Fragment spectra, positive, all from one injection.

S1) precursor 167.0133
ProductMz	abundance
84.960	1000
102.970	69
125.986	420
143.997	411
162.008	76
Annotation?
Reads as inorganic or metal-containing ion. (p = 0.80). It comes off at 45.9 min.

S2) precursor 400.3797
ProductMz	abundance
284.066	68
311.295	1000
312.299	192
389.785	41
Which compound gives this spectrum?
Candidate ion formulas, none certain: C24H50NO3+ (35% of fragment height). It comes off at 26.9 min.

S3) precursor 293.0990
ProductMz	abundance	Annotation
132.066	262	C5H10NO3+ loss of C5H7NO5
160.061	1000	C6H10NO4+ loss of C4H7NO4
247.093	82	C9H15N2O6+ loss of CH2O2
284.066	120
Identity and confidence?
Ion formula probably C10H17N2O8+. The call may need more than this one scan. (p = 0.66). It comes off at 16.1 min.
Possible structures for C10H16N2O8 [M+H]+ (probability): 48% EDTA, O=C(O)CN(CCN(CC(=O)O)CC(=O)O)CC(=O)O; 52% none of these

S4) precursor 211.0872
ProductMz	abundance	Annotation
77.017	15
89.925	22
142.101	15
143.879	13
143.882	13
148.086	17
169.076	199	C11H9N2+ loss of C2H2O
185.071	31	C11H9N2O+ loss of C2H2
202.028	15
211.087	1000	precursor
Which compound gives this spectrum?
Ion C13H11N2O+, likely [M+H]+ of C13H10N2O; structure open. (p = 0.85). It comes off at 15.0 min.
Possible structures for C13H10N2O [M+H]+ (probability): 11% 1-acetyl beta carboline, CC(=O)c1nccc2c1[nH]c1ccccc12; 4% 1-(9H-pyrido[3,4-b]indol-3-yl)ethanone, CC(=O)c1cc2c(cn1)[nH]c1ccccc12; 85% none of these

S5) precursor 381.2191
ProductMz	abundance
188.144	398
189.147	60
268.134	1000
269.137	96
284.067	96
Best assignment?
Candidate ion formulas, none certain: C23H29N2O3+ (37% of fragment height). If right, neutral C23H28N2O3, [M+H]+. Assuming C23H29N2O3+: fragments: 268.134 C17H18NO2+, 188.144 C13H18N+. It comes off at 18.2 min.

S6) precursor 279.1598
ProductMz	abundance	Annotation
66.998	50
89.923	80
149.024	1000	C8H5O3+ loss of C8H18O
160.040	53
173.855	49
186.995	53
219.826	52
239.054	50
257.306	68
264.767	50
Annotation?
Ion C16H23O4+, likely [M+H]+ of C16H22O4; structure open. Class: Benzene and substituted derivatives. (p = 0.80). It comes off at 26.0 min.
Possible structures for C16H22O4 [M+H]+ (probability): 11% Dibutyl phthalate, CCCCOC(=O)c1ccccc1C(=O)OCCCC; 7% Diisobutyl phthalate, CC(C)COC(=O)c1ccccc1C(=O)OCC(C)C; 6% Octyl hydrogen phthalate, CCCCCCCCOC(=O)c1ccccc1C(=O)O; 76% none of these

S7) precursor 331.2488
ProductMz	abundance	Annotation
89.928	43
185.118	47	C10H17O3+ loss of C8H18O2
277.217	101	C18H29O2+ loss of 3 H2O
284.067	79
295.227	1000	C18H31O3+ loss of 2 H2O
Which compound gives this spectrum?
Ion formula probably C18H35O5+. This ion alone may not settle the call. (p = 0.81). It comes off at 15.4 min.

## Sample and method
Organism listed for the study: Actinobacteria
Title: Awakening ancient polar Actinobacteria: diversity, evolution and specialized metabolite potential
